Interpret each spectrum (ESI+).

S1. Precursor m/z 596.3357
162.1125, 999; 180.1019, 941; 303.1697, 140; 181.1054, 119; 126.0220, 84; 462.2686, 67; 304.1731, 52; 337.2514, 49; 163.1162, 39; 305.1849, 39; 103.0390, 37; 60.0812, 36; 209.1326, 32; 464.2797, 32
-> Low-mass fragments fit 162.1125 C7H16NO3+. Formula candidates: C30H50N3O7S+, score 0.21. Observed at 330 s.

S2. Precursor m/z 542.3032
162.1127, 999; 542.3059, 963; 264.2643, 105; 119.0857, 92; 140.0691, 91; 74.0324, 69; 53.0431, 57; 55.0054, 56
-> Low-mass fragments fit 162.1127 C7H16NO3+, 119.0857 C9H11+. Observed at 374 s.

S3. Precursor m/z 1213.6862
202.0839, 999 C8H8N7+; 315.1674, 618; 313.1512, 514; 86.0966, 370 C5H12N+; 70.0655, 221 C4H8N+; 325.1523, 207; 72.0811, 181 C4H10N+; 84.0809, 172 C5H10N+; 129.1023, 157 C6H13N2O+; 617.3344, 147; 314.1548, 147; 120.0805, 136 C8H10N+; 84.0446, 124 C4H6NO+; 148.0733, 116
-> Ion C68H93N8O12+, likely [2M+H]+ of C34H46N4O6; structure open. Likely class: Tetrapyrroles and derivatives. Another ion of the same compound would help confirm this. Observed at 309 s.

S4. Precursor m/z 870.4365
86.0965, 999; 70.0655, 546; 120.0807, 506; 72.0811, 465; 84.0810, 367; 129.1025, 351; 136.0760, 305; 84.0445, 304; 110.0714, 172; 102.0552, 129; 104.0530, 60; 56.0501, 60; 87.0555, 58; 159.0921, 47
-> Low-mass fragments fit 136.0760 C8H10NO+, 129.1025 C6H13N2O+, 120.0807 C8H10N+, 110.0714 C5H8N3+, 102.0552 C4H8NO2+, 87.0555 C3H7N2O+, 86.0965 C5H12N+, 84.0810 C5H10N+, 84.0445 C4H6NO+, 72.0811 C4H10N+, 70.0655 C4H8N+, 56.0501 C3H6N+. Observed at 306 s.

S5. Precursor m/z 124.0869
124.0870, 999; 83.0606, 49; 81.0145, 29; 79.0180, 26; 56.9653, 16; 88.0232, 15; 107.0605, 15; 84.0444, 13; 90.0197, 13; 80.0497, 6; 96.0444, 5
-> The ion is C6H10N3+. Observed at 503 s.

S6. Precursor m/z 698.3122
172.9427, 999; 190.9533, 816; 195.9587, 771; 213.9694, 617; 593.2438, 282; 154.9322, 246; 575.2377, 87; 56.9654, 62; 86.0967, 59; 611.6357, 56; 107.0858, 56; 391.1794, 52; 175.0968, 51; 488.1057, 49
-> Low-mass fragments fit 107.0858 C8H11+, 86.0967 C5H12N+. Observed at 316 s.

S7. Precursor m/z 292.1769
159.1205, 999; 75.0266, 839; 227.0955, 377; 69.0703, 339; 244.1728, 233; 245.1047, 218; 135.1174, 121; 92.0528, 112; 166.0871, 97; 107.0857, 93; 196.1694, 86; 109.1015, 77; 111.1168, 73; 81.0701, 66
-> Mass differences fit CH4S to 244.1728. Low-mass fragments fit 111.1168 C8H15+, 109.1015 C8H13+, 107.0857 C8H11+, 81.0701 C6H9+, 69.0703 C5H9+. Observed at 372 s.

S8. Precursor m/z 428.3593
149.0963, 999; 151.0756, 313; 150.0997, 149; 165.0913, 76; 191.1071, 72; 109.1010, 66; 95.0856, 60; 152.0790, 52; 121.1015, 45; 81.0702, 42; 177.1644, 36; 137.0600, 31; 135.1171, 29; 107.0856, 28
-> Ion formula probably C29H47O2+. The selected precursor is its M+1 isotope peak. Observed at 414 s.

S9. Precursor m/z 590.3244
146.9818, 999 C2H5NaO4P+; 86.0967, 408 C5H12N+; 531.2473, 343 C27H41NaO7P+; 301.1552, 252; 81.0701, 135 C6H9+; 162.1126, 118 C7H16NO3+; 407.2582, 116 C27H35O3+; 91.0540, 77 C7H7+; 67.0547, 67 C5H7+; 95.0859, 67 C7H11+; 169.8621, 60; 111.9846, 53
-> A weak lead: LPC 22:6, C30H50NO7P, [M+Na]+. Observed at 358 s.

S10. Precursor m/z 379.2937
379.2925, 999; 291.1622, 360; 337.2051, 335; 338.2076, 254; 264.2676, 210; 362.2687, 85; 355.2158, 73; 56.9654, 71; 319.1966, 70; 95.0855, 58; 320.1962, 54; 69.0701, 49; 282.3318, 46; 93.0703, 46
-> Mass differences fit NH3 to 362.2687. Low-mass fragments fit 95.0855 C7H11+, 93.0703 C7H9+, 69.0701 C5H9+. Observed at 395 s.

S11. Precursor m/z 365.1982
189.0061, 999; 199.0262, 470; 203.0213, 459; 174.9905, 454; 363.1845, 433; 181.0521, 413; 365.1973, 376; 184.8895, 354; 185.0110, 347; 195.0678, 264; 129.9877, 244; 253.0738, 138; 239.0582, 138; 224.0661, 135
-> Likely metal adduct ion. Observed at 510 s.

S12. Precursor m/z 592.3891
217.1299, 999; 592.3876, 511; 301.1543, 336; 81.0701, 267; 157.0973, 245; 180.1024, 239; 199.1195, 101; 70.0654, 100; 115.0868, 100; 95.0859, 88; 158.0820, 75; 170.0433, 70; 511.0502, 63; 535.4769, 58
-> Low-mass fragments fit 158.0820 C7H12NO3+, 157.0973 C7H13N2O2+, 115.0868 C5H11N2O+, 95.0859 C7H11+, 81.0701 C6H9+, 70.0654 C4H8N+. Formula candidates: C31H54N5O4S+, score 0.10. Observed at 376 s.

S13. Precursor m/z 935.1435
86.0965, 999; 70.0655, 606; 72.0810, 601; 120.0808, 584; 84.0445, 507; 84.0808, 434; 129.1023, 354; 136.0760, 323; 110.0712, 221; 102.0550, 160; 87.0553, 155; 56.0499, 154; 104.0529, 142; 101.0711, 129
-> Low-mass fragments fit 136.0760 C8H10NO+, 129.1023 C6H13N2O+, 120.0808 C8H10N+, 110.0712 C5H8N3+, 102.0550 C4H8NO2+, 101.0711 C4H9N2O+, 87.0553 C3H7N2O+, 86.0965 C5H12N+, 84.0808 C5H10N+, 84.0445 C4H6NO+, 72.0810 C4H10N+, 70.0655 C4H8N+, 56.0499 C3H6N+. Observed at 304 s.

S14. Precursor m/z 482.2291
301.1541, 999 C17H21N2O3+; 289.1544, 923 C16H21N2O3+; 194.0815, 342 C10H12NO3+; 126.0220, 274; 149.0966, 248 C10H13O+; 95.0855, 232 C7H11+; 152.0711, 228 C8H10NO2+; 123.0553, 204 C6H7N2O+; 229.1352, 171; 81.0700, 118 C6H9+; 75.0265, 118; 135.1166, 96 C10H15+; 428.2967, 93; 121.1013, 89 C9H13+
-> Ion formula probably C26H32N3O6+. Observed at 320 s.

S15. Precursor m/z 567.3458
162.1127, 999 C7H16NO3+; 104.1069, 114 C5H14NO+; 165.0915, 111 C10H13O2+; 508.2686, 63; 184.0728, 40; 86.0965, 38; 163.1155, 36; 379.8398, 31; 85.0281, 29; 404.1384, 28; 202.1500, 28
-> Ion formula probably C30H51N2O6S+. Another ion of the same compound would help confirm this. Observed at 380 s.

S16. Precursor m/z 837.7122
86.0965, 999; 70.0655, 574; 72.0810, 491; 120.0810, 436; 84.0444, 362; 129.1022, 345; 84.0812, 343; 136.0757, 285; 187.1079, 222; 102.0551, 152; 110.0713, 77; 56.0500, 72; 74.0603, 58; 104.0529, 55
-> Low-mass fragments fit 120.0810 C8H10N+, 110.0713 C5H8N3+, 102.0551 C4H8NO2+, 86.0965 C5H12N+, 84.0812 C5H10N+, 84.0444 C4H6NO+, 74.0603 C3H8NO+, 72.0810 C4H10N+, 70.0655 C4H8N+, 56.0500 C3H6N+. Observed at 308 s.

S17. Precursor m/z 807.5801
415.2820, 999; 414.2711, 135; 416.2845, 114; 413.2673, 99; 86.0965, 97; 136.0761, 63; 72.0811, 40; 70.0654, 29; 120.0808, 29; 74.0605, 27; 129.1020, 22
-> Low-mass fragments fit 136.0761 C8H10NO+, 86.0965 C5H12N+. Observed at 345 s.

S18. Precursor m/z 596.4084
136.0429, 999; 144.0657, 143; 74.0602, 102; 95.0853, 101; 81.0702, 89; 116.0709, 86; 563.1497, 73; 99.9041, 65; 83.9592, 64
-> Low-mass fragments fit 144.0657 C6H10NO3+, 116.0709 C5H10NO2+, 95.0853 C7H11+, 81.0702 C6H9+, 74.0602 C3H8NO+. Observed at 464 s.

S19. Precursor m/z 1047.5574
86.0965, 999 C5H12N+; 70.0654, 705 C4H8N+; 72.0811, 636 C4H10N+; 120.0810, 521 C8H10N+; 84.0445, 366 C4H6NO+; 84.0809, 259 C5H10N+; 136.0756, 253 C8H10NO+; 129.1022, 227 C6H13N2O+; 126.0550, 178 C6H8NO2+; 110.0713, 98 C5H8N3+; 55.0548, 97 C4H7+; 101.0706, 88 C4H9N2O+; 159.0916, 86 C10H11N2+; 87.0555, 77 C3H7N2O+
-> Ion formula probably C46H75N14O14+. Observed at 338 s.

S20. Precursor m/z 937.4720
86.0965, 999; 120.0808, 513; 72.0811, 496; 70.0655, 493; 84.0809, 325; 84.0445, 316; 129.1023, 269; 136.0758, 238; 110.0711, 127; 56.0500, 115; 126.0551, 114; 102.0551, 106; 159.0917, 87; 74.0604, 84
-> Low-mass fragments fit 159.0917 C10H11N2+, 136.0758 C8H10NO+, 129.1023 C6H13N2O+, 126.0551 C6H8NO2+, 120.0808 C8H10N+, 110.0711 C5H8N3+, 102.0551 C4H8NO2+, 86.0965 C5H12N+, 84.0809 C5H10N+, 84.0445 C4H6NO+, 74.0604 C3H8NO+, 72.0811 C4H10N+, 70.0655 C4H8N+, 56.0500 C3H6N+. Observed at 304 s.

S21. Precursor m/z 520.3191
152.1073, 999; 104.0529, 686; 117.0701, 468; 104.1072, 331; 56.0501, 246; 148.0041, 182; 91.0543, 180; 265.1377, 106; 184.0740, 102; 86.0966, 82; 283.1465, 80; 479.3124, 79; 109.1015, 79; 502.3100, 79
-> Low-mass fragments fit 152.1073 C9H14NO+, 117.0701 C9H9+, 109.1015 C8H13+, 104.1072 C5H14NO+, 91.0543 C7H7+, 86.0966 C5H12N+, 56.0501 C3H6N+. Formula candidates: C28H46N3O4S+, score 0.32. Observed at 377 s.
